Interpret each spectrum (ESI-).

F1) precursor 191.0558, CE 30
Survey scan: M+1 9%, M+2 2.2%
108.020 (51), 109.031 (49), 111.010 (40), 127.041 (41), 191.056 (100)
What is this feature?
Composition C7H11O6-; not identified further. A better scan would help confirm this. RT = 192 s

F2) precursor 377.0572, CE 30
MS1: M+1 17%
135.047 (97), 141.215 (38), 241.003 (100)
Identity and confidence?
Composition C14H17O10S-; not identified further. RT = 204 s

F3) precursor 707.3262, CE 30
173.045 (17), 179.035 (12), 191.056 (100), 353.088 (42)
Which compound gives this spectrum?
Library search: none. Ranked ion formulas (unconfirmed): C31H51N2O16- (100% of fragment height). The spectrum may be mixed. RT = 191 s

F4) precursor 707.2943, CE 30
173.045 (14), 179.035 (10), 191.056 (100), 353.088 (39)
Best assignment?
Reads as multiply charged ion. This ion alone may not settle the call. (p = 0.90) The spectrum may be mixed. RT = 189 s

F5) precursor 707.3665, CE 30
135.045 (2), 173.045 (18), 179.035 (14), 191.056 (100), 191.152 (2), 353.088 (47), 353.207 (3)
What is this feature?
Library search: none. Ranked ion formulas (unconfirmed): C38H51N4O9- (96% of fragment height). The spectrum may be mixed. RT = 196 s

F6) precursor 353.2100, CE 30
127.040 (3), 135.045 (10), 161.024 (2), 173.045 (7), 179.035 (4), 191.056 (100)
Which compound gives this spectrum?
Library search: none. Ranked ion formulas (unconfirmed): C16H34O6P- (96% of fragment height). The first would be C16H35O6P as [M-H]-. The spectrum may be mixed. RT = 188 s

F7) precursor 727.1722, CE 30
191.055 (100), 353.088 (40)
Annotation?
Ion formula probably C31H35O20-. This ion alone may not settle the call. (p = 0.64). RT = 198 s.
Peak assignments: m/z 191.055 C7H11O6-; m/z 353.088 C16H17O9-

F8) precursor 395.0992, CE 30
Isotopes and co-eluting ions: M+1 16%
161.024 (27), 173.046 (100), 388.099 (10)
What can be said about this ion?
Ion formula probably C18H19O10-. (p = 0.83). RT = 196 s.
Peak assignments: m/z 161.024 C9H5O3-; m/z 173.046 C7H9O5-
Candidates for C18H20O10 [M-H]-, with the chance of each: CC(=O)OC1C(O)CC(O)(C(=O)O)CC1OC(=O)C=Cc1ccc(O)c(O)c1: 0.22; not listed: 0.78

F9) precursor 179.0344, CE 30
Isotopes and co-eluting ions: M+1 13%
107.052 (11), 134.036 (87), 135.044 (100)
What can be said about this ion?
Composition C9H7O4-; not identified further. Possibly formed in the source. (p = 0.91). RT = 201 s.
Peak assignments: m/z 134.036 C8H6O2-•; m/z 135.044 C8H7O2- loss of CO2

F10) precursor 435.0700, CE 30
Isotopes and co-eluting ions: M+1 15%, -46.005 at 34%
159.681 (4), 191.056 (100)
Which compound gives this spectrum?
Ion formula probably C17H20ClO11-. This ion alone may not settle the call. (p = 0.73). RT = 198 s.
Peak assignments: m/z 191.056 C7H11O6-

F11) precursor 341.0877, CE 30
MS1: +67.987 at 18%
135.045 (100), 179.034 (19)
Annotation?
Likely Caffeic acid hexoside, O=C(C=Cc1ccc(O)c(O)c1)OC1OC(CO)C(O)C(O)C1O or a close isomer (C15H18O9, [M-H]-). (p = 0.81). RT = 203 s.
Peak assignments: m/z 135.045 C8H7O2-; m/z 179.034 C9H7O4-
Candidates for C15H18O9 [M-H]-, with the chance of each: Caffeic acid hexoside, O=C(C=Cc1ccc(O)c(O)c1)OC1OC(CO)C(O)C(O)C1O: 0.13; O=C(C=Cc1ccc(O)c(O)c1)OC1C(O)C(O)C(O)C(O)C1O: 0.05; O=CC(OC(=O)C=Cc1ccc(O)c(O)c1)C(O)C(O)C(O)CO: 0.05; Glucocaffeic acid, O=C(O)C=Cc1ccc(OC2OC(CO)C(O)C(O)C2O)c(O)c1: 0.04; Caffeic acid 3-glucoside, O=C(O)C=Cc1ccc(O)c(OC2OC(CO)C(O)C(O)C2O)c1: 0.03; not listed: 0.70

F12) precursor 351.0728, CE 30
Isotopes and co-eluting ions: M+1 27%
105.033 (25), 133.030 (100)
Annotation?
Ion formula probably C16H15O9-. (p = 0.54). RT = 198 s.
Peak assignments: m/z 133.030 C8H5O2-

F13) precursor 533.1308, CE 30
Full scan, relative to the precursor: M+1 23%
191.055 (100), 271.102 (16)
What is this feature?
Ion formula probably C25H25O13-. (p = 0.54). RT = 202 s.
Peak assignments: m/z 191.055 C7H11O6-

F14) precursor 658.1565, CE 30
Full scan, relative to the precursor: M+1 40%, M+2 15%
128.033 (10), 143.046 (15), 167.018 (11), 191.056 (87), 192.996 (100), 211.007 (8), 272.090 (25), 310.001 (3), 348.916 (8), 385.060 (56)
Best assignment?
Ion formula probably C26H32N3O15S-. (p = 0.66). RT = 192 s.
Peak assignments: m/z 143.046 C5H7N2O3-; m/z 191.056 C7H11O6-; m/z 192.996 C9H5O3S-; m/z 211.007 C9H7O4S-; m/z 272.090 C12H16O7-•

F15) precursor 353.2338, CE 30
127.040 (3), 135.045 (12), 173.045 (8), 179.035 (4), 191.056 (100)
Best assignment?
Composition C20H33O5-; not identified further. Some main peaks are unassigned, so the spectrum may be mixed. The spectrum may be mixed. RT = 188 s

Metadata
Source: Ipomoea batatas
Acquired on: Shimadzu LCMS-9030
Extract: 80% methanol
Method: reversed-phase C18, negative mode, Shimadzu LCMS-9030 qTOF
Material: leaves
Strain: Jane
Sample metadata: sample source: leaves Biological Replication
Dataset: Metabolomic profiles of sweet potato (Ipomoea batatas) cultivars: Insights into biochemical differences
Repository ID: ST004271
